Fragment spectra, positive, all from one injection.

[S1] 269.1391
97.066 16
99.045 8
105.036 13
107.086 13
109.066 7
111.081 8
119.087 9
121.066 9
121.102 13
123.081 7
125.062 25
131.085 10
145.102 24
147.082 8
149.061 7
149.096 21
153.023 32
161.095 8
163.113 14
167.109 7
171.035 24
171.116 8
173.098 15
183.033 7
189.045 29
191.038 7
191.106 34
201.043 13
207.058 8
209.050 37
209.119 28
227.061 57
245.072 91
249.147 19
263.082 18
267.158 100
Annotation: Probably not a sample metabolite as such: calcium adduct ion, CaC11H26O3Na+. RT 3.6 min.

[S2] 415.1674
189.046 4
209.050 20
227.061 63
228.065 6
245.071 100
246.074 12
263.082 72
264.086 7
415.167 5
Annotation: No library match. Ranked ion formulas (unconfirmed): C22H27N2O4S+ (score 0.25, explains 100%). RT 3.6 min.

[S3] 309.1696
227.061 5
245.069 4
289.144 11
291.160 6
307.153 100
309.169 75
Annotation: Likely formula C15H26O5 ([M+Na]+, ion C15H26NaO5+). RT 3.7 min.

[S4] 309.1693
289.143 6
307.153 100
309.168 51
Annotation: Likely formula C15H26O5 ([M+Na]+, ion C15H26NaO5+). RT 3.7 min.

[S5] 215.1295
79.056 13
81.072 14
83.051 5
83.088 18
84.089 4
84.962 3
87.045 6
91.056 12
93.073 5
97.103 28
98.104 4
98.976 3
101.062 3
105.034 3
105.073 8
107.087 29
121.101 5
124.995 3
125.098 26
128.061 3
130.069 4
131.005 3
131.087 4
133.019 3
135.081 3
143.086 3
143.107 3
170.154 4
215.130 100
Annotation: Ion formula C11H19O4+; adduct and structure open. A better scan would help confirm this. RT 3.7 min.
Peak assignments: 79.056 = C6H7+ | 83.051 = C5H7O+ | 87.045 = C4H7O2+ | 91.056 = C7H7+ | 97.103 = C7H13+ | 101.062 = C5H9O2+ | 105.034 = C7H5O+ | 107.087 = C8H11+ | 121.101 = C9H13+ | 125.098 = C8H13O+ | 131.087 = C10H11+ | 135.081 = C9H11O+ | 143.086 = C11H11+ | 143.107 = C8H15O2+ | 215.130 = C11H19O4+ precursor
Ranked candidates: Ethylene azelate, O=C1CCCCCCCC(=O)OCCO1 as [M+H]+ 0.41 | 9-(2-hydroxyethoxy)-9-oxononanoic acid, O=C(O)CCCCCCCC(=O)OCCO as [M+H-H2O]+ (in silico) 0.04 | something else 0.55

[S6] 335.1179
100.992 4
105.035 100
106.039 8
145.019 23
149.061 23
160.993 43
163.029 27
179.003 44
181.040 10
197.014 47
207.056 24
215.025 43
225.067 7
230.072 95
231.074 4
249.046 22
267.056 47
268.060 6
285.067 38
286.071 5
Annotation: Reads as metal adduct ion. RT 3.8 min.

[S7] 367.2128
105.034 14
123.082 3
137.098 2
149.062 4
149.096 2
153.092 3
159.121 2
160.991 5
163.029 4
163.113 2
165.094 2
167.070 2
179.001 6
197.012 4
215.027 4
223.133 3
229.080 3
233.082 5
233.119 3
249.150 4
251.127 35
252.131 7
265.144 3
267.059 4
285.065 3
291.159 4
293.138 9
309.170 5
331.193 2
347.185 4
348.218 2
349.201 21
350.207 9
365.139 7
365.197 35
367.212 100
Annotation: Tentative composition C20H31O6+. RT 3.9 min.
Peak assignments: 105.034 = C7H5O+ | 123.082 = C8H11O+ | 137.098 = C9H13O+ | 149.062 = C9H9O2+ | 149.096 = C10H13O+ | 153.092 = C9H13O2+ | 163.113 = C11H15O+ | 167.070 = C9H11O3+ | 223.133 = C13H19O3+ | 233.119 = C14H17O3+ | 249.150 = C15H21O3+ | 251.127 = C14H19O4+ | 265.144 = C15H21O4+ | 291.159 = C17H23O4+ | 293.138 = C16H21O5+ | 309.170 = C17H25O5+ | 331.193 = C20H27O4+ | 349.201 = C20H29O5+ | 367.212 = C20H31O6+ precursor

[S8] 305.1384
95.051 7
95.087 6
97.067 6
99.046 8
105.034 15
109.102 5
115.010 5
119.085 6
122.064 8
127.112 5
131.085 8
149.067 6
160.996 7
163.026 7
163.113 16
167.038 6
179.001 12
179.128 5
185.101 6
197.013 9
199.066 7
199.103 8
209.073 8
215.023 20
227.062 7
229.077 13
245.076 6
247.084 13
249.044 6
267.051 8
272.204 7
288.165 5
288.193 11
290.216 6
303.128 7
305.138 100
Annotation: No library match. No formula scored well. By mass alone: 109.102 C8H13+, 95.087 C7H11+. RT 3.9 min.

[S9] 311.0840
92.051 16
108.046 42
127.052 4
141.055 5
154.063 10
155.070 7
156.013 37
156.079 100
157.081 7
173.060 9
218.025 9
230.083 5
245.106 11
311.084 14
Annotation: [M+H]+ of C12H14N4O4S; best candidate, uncertain: Sulfadimethoxine, COc1cc(NS(=O)(=O)c2ccc(N)cc2)nc(OC)n1. Class: Benzene and substituted derivatives. A better scan would help confirm this. RT 4.0 min.
Peak assignments: 92.051 = C6H6N+ | 108.046 = C6H6NO+ | 127.052 = C5H7N2O2+ | 141.055 = C7H9O3+ | 155.070 = C8H11O3+ | 156.013 = C6H6NO2S+ | 218.025 = C6H8N3O4S+ | 245.106 = C12H13N4O2+ | 311.084 = C12H15N4O4S+ precursor
Ranked candidates for C12H14N4O4S [M+H]+: Sulfadimethoxine, COc1cc(NS(=O)(=O)c2ccc(N)cc2)nc(OC)n1 0.65 | sulphamoprine, COc1cc(OC)nc(NS(=O)(=O)c2ccc(N)cc2)n1 0.08 | Sulfadoxine, COc1ncnc(NS(=O)(=O)c2ccc(N)cc2)c1OC 0.04 | something else 0.23

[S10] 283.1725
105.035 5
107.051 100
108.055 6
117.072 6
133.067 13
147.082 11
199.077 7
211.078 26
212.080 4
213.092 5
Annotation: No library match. Ranked ion formulas (unconfirmed): C19H23O2+ (score 0.28, explains 82%). RT 4.2 min.

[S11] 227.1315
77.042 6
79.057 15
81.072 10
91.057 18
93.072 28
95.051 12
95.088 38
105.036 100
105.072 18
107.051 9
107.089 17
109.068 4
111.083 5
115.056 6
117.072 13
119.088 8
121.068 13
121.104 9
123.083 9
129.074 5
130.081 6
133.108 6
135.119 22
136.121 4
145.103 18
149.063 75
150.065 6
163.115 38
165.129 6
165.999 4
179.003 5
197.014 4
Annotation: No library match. No formula scored well. Neutral losses: CH2O2 + H2O to 163.115, C5H8O4 to 95.088. By mass alone: 135.119 C10H15+, 95.088 C7H11+, 95.051 C6H7O+, 81.072 C6H9+. RT 4.2 min.

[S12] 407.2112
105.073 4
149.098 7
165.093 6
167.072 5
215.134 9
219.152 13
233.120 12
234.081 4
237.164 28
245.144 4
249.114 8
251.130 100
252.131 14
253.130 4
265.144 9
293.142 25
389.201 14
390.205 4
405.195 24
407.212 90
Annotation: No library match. Ranked ion formulas (unconfirmed): C20H31N4O3S+ (score 0.18, explains 100%). Neutral losses: H2O to 389.201. RT 4.2 min.

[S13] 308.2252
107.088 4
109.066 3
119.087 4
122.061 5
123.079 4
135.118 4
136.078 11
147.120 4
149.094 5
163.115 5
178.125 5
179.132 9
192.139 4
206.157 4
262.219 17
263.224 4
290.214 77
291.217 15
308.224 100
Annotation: Tentative composition C15H34NO3S+. RT 4.3 min.
Peak assignments: 107.088 = C8H11+ | 109.066 = C7H9O+ | 119.087 = C9H11+ | 135.118 = C10H15+ | 147.120 = C8H19S+ | 163.115 = C8H19OS+ | 178.125 = C8H20NOS+ | 206.157 = C10H24NOS+ | 262.219 = C14H32NOS+ | 290.214 = C15H32NO2S+ | 308.224 = C15H34NO3S+ precursor

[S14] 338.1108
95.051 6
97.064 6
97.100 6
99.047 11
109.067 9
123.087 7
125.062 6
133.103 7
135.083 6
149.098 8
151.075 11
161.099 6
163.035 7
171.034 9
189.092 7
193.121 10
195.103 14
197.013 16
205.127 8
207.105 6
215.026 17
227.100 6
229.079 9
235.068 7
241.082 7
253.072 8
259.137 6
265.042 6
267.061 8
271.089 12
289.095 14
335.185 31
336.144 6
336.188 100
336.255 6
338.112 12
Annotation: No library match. No formula scored well. By mass alone: 109.067 C7H9O+, 97.100 C7H13+. RT 4.3 min.

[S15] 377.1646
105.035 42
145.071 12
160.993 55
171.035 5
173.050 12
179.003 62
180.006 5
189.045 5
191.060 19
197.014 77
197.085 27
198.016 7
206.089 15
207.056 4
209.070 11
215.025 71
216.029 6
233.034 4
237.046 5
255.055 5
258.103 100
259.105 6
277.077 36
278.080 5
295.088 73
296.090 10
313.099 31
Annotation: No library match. Ranked ion formulas (unconfirmed): C18H25N4O3S+ (score 0.17, explains 100%). RT 4.7 min.

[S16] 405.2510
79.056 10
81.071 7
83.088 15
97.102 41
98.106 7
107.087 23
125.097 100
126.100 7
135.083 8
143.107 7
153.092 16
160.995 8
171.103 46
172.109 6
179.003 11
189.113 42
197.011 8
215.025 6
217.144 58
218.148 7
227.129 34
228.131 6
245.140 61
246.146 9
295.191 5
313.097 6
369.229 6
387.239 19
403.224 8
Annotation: Tentative composition C20H37O8+. RT 4.7 min.
Peak assignments: 79.056 = C6H7+ | 81.071 = C6H9+ | 83.088 = C6H11+ | 97.102 = C7H13+ | 107.087 = C8H11+ | 125.097 = C8H13O+ | 143.107 = C8H15O2+ | 153.092 = C9H13O2+ | 171.103 = C9H15O3+ | 189.113 = C9H17O4+ | 217.144 = C11H21O4+ | 227.129 = C12H19O4+ | 245.140 = C12H21O5+ | 295.191 = C17H27O4+ | 369.229 = C20H33O6+ | 387.239 = C20H35O7+

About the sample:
Instrument: maXis
Sample: material: swab
Dataset: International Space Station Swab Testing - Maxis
Tags: International Space Station, ISS, Swabs, Test
Repository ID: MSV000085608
